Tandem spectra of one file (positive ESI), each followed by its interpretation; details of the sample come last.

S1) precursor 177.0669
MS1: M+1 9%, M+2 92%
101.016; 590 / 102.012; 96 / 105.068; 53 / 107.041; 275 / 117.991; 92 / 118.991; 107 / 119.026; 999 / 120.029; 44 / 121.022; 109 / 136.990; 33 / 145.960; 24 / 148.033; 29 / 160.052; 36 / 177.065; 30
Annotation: Candidate ion formulas, none certain: C6H13N2O2S+ (score 0.12, explains 44%). RT 0.6 min. Collision energy 11.7.

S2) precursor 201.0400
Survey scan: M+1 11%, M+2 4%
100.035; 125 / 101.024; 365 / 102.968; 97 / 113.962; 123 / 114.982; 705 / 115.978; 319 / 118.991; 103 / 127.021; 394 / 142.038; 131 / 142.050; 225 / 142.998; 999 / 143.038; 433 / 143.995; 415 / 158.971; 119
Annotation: Likely metal adduct ion. Confidence 0.61. RT 1.0 min. Collision energy 14.

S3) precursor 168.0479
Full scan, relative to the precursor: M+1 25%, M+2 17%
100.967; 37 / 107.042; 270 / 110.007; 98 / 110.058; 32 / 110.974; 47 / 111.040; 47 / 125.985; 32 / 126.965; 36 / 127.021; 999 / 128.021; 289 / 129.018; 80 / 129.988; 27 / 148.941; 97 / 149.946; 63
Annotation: Probably not a sample metabolite as such: magnesium adduct ion, MgC4H8N4O2+. Confidence 0.51. RT 1.0 min. Collision energy 11.

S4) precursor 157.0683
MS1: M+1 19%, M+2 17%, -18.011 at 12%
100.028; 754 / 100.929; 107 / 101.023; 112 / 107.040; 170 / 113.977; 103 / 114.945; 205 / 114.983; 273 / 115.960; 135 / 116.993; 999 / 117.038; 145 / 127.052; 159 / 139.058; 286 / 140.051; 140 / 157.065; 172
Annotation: Losses from the precursor: H2O to 139.058. RT 1.0 min. Collision energy 10.1.

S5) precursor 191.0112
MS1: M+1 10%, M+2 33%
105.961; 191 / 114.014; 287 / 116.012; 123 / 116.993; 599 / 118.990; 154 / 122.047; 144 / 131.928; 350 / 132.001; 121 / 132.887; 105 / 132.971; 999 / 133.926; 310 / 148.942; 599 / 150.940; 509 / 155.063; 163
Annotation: Likely inorganic or metal-containing ion. Confidence 0.80. RT 1.0 min. Collision energy 13.

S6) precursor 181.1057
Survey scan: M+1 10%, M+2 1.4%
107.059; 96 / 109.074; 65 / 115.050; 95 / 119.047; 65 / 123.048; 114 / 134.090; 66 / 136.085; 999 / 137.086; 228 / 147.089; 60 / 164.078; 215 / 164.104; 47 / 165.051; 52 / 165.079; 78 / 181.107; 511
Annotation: Tentative composition C8H13N4O+. Confidence 0.83. RT 1.2 min. Collision energy 12.
Peaks: 181.107 = precursor; 136.085 = C7H10N3+ (CH3NO lost); 109.074 = C6H9N2+ (C2H4N2O lost); 107.059 = C6H7N2+ (C2H6N2O lost)

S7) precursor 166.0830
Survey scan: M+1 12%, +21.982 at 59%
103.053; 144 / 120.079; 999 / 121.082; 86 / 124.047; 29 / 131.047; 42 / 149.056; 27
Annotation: Losses from the precursor: CH2O2 to 120.079. RT 1.2 min. Collision energy 11.

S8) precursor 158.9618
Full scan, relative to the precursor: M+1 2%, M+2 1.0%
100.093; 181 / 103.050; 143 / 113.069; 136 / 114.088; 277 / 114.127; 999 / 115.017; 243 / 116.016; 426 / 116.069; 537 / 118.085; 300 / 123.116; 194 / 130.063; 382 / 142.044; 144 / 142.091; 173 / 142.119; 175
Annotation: No annotation. RT 1.3 min. Collision energy 10.

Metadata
Organism: Homo sapiens
Acquired on: Agilent 6550 QTOF
Material: follicular fluid
Method: RPLC positive mode
Clinical group: unexplained infertility
This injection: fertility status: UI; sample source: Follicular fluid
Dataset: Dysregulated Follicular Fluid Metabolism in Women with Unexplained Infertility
